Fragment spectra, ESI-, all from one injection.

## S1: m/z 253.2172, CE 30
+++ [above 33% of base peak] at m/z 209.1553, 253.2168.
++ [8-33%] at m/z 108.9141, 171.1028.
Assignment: Ion C16H29O2-, likely [M-H]- of C16H30O2; structure open. The spectrum may be mixed. Observed at 0.9 min.
Annotated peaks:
  209.1553 C13H21O2- loss of C3H8
  253.2168 precursor

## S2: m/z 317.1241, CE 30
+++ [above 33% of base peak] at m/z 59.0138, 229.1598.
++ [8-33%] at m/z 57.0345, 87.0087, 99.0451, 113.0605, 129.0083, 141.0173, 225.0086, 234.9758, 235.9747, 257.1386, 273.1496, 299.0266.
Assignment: Composition C14H21O8-; not identified further. A better scan would help confirm this. The spectrum may be mixed. Observed at 0.9 min.
Annotated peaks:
  57.0345 C3H5O-
  59.0138 C2H3O2-
  87.0087 C3H3O3-
  99.0451 C5H7O2-
  113.0605 C6H9O2-

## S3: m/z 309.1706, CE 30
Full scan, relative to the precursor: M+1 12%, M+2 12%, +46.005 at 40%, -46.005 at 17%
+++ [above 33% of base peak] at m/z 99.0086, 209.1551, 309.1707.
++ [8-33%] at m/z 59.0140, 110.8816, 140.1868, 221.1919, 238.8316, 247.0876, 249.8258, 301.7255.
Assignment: Tentative composition C17H25O5-. A better scan would help confirm this. Observed at 0.9 min.
Annotated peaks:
  59.0140 C2H3O2-
  99.0086 C4H3O3-
  209.1551 C13H21O2-
  221.1919 C15H25O- loss of C2O4
  309.1707 precursor

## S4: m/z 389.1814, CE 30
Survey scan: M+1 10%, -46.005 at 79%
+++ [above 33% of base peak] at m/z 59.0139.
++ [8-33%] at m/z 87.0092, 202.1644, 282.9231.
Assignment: Tentative composition C18H29O9-. Observed at 0.9 min.
Annotated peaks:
  59.0139 C2H3O2-
  87.0092 C3H3O3-

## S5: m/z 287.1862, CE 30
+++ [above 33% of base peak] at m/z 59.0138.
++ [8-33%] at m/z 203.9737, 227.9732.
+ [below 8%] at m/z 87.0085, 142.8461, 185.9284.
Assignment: Composition C15H27O5-; not identified further. A better scan would help confirm this. The spectrum may be mixed. Observed at 0.9 min.
Annotated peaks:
  59.0138 C2H3O2-
  87.0085 C3H3O3-

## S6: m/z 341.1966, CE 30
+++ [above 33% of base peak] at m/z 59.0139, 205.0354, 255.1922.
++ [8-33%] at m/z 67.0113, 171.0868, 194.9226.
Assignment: Tentative composition C18H29O6-. A better scan would help confirm this. The spectrum may be mixed. Observed at 0.9 min.

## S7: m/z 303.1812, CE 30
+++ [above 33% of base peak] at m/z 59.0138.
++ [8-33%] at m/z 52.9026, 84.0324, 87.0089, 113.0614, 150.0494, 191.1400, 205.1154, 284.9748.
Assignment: Composition C15H27O6-; not identified further. A better scan would help confirm this. The spectrum may be mixed. Observed at 0.9 min.
Annotated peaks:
  59.0138 C2H3O2-
  87.0089 C3H3O3-
  113.0614 C6H9O2-

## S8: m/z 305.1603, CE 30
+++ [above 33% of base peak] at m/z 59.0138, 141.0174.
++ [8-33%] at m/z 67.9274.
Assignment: Composition C14H25O7-; not identified further. A better scan would help confirm this. The spectrum may be mixed. Observed at 0.9 min.
Annotated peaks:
  59.0138 C2H3O2-

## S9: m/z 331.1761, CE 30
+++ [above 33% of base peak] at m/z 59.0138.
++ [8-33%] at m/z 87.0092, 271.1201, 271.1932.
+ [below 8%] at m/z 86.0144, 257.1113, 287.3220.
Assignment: Tentative composition C16H27O7-. A better scan would help confirm this. The spectrum may be mixed. Observed at 0.9 min.
Annotated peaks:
  59.0138 C2H3O2-
  87.0092 C3H3O3-

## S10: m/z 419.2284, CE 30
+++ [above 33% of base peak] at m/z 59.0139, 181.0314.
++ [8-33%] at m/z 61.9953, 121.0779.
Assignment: Tentative composition C20H35O9-. A better scan would help confirm this. The spectrum may be mixed. Observed at 0.9 min.
Annotated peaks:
  59.0139 C2H3O2-

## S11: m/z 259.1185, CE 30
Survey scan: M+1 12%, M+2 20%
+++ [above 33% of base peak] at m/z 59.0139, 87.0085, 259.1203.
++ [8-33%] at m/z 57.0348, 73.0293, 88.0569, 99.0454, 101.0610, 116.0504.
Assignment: Tentative formulas, best first: C12H19O6- (score 0.88, explains 82%). If right, neutral C12H20O6, [M-H]-. If C12H19O6-: fragment formulas: 101.0610 C5H9O2-, 99.0454 C5H7O2-, 87.0085 C3H3O3-, 73.0293 C3H5O2-, 59.0139 C2H3O2-, 57.0348 C3H5O-. Observed at 0.9 min.

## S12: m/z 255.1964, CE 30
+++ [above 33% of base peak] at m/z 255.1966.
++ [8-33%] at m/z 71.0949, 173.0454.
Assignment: Tentative composition C15H27O3-. A better scan would help confirm this. The spectrum may be mixed. Observed at 0.9 min.

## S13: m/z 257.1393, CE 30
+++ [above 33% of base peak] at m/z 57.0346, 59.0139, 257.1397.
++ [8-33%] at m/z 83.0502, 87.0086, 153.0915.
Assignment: Ion C13H21O5-, likely [M-H]- of C13H22O5; structure open. The spectrum may be mixed. Observed at 0.9 min.
Annotated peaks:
  57.0346 C3H5O-
  59.0139 C2H3O2-
  83.0502 C5H7O-
  87.0086 C3H3O3-
  153.0915 C9H13O2-
  257.1397 precursor

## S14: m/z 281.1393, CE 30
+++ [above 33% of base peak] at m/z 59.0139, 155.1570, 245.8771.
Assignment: Tentative composition C15H21O5-. The spectrum may be mixed. Observed at 0.9 min.

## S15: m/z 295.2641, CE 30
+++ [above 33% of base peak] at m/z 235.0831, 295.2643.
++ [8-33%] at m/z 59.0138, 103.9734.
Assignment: Tentative composition C19H35O2-. A better scan would help confirm this. The spectrum may be mixed. Observed at 0.9 min.

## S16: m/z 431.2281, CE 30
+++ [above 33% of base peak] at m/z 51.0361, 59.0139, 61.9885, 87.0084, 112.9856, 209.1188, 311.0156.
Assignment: Tentative composition C21H35O9-. A better scan would help confirm this. The spectrum may be mixed. Observed at 0.9 min.
Annotated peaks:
  59.0139 C2H3O2-
  87.0084 C3H3O3-
  209.1188 C12H17O3-

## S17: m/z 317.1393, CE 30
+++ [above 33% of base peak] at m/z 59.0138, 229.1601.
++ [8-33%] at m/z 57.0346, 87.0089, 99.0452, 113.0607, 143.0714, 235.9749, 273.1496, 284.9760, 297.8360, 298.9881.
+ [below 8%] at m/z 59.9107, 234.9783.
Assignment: Tentative composition C18H21O5-. The spectrum may be mixed. Observed at 0.9 min.
Annotated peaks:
  57.0346 C3H5O-
  59.0138 C2H3O2-
  87.0089 C3H3O3-
  99.0452 C5H7O2-
  113.0607 C6H9O2-
  143.0714 C7H11O3-
  229.1601 C16H21O- loss of C2O4
  273.1496 C17H21O3- loss of CO2

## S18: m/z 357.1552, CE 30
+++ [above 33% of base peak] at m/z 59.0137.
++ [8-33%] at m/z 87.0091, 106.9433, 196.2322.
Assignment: Tentative composition C17H25O8-. The spectrum may be mixed. Observed at 0.9 min.
Annotated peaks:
  59.0137 C2H3O2-
  87.0091 C3H3O3-

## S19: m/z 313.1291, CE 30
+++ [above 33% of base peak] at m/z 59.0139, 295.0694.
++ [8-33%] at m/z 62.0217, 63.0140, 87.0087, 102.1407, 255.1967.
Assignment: Tentative composition C15H21O7-. A better scan would help confirm this. The spectrum may be mixed. Observed at 0.9 min.
Annotated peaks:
  59.0139 C2H3O2-
  87.0087 C3H3O3-

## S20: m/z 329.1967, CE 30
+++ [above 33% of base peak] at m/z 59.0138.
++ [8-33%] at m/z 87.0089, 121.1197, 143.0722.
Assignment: Tentative composition C17H29O6-. The spectrum may be mixed. Observed at 0.9 min.
Annotated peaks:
  59.0138 C2H3O2-
  87.0089 C3H3O3-
  143.0722 C7H11O3-

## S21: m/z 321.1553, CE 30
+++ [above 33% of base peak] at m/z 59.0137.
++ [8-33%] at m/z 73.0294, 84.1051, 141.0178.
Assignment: Tentative composition C14H25O8-. The spectrum may be mixed. Observed at 0.9 min.
Annotated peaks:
  59.0137 C2H3O2-
  73.0294 C3H5O2-

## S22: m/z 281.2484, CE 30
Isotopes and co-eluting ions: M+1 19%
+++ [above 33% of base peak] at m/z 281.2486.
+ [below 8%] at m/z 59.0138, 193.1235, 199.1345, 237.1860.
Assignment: Ion C18H33O2-, likely [M-H]- of C18H34O2; structure open. Observed at 0.9 min.
Annotated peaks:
  59.0138 C2H3O2-
  237.1860 C15H25O2- loss of C3H8
  281.2486 precursor

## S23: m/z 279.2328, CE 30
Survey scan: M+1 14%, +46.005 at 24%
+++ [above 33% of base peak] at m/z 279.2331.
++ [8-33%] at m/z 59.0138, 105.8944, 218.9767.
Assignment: Composition C18H31O2-; not identified further. A better scan would help confirm this. Observed at 0.9 min.
Annotated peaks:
  59.0138 C2H3O2-
  279.2331 precursor

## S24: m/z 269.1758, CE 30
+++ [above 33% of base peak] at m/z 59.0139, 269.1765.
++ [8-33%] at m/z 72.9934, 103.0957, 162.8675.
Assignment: Tentative composition C15H25O4-. The spectrum may be mixed. Observed at 0.9 min.
Annotated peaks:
  59.0139 C2H3O2-
  72.9934 C2HO3-
  269.1765 precursor

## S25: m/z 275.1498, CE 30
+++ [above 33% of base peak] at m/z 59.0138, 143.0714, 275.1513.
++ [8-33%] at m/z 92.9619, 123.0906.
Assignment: Tentative composition C13H23O6-. The spectrum may be mixed. Observed at 0.9 min.
Annotated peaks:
  59.0138 C2H3O2-
  143.0714 C7H11O3-
  275.1513 precursor

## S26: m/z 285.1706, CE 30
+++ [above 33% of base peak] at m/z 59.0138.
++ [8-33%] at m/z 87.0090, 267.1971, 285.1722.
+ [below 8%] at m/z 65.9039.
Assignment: Tentative composition C15H25O5-. The spectrum may be mixed. Observed at 0.9 min.
Annotated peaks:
  59.0138 C2H3O2-
  87.0090 C3H3O3-
  285.1722 precursor

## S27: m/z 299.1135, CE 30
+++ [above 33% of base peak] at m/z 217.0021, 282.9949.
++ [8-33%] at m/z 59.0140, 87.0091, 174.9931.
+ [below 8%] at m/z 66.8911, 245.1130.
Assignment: Tentative composition C14H19O7-. Another ion of the same compound would help confirm this. The spectrum may be mixed. Observed at 0.9 min.

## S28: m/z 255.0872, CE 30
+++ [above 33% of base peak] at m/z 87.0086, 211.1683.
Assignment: Composition C12H15O6-; not identified further. A better scan would help confirm this. The spectrum may be mixed. Observed at 0.9 min.
Annotated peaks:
  87.0086 C3H3O3-

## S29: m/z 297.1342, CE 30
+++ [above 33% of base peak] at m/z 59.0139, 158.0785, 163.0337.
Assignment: Composition C15H21O6-; not identified further. A better scan would help confirm this. The spectrum may be mixed. Observed at 0.9 min.
Annotated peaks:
  59.0139 C2H3O2-

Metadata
Source: Caenorhabditis elegans
MS platform: Thermo Orbitrap ID-X Tribrid
Run details: medium: NGM plates with OP50, 51 mM NaCl; genotype: wild type; method: negative mode lipidomics, C18; time: day 1 adult; material: whole worms (day 1 adults); chromatography: Reversed phase; Thermo Accucore Vanquish C18+ UHPLC (100 x 2.1mm, 1.5um)
Dataset: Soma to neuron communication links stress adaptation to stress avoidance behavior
